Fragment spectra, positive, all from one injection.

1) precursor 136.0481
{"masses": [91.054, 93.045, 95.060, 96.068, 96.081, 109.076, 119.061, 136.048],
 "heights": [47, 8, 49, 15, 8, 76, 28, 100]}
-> Unknown. Observed at 585 s.

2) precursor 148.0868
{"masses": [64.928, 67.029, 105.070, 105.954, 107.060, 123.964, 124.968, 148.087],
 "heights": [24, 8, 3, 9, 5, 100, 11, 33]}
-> Ion formula probably C8H10N3+. Some main peaks are unassigned, so the spectrum may be mixed. Observed at 583 s.

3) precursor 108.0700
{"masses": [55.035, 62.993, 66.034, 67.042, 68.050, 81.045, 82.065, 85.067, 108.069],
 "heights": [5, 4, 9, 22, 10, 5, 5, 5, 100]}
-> Fragments with one fitting formula: 81.045 C4H5N2+, 68.050 C4H6N+, 66.034 C4H4N+. Observed at 583 s.

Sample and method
MS platform: Q Exactive
Run type: blank
Method: C18 RP-UHPLC positive mode, Q Exactive
Title: SEED Grants - - Urine
Tags: GNPS, Urine, SEED Grants, Metabolomics
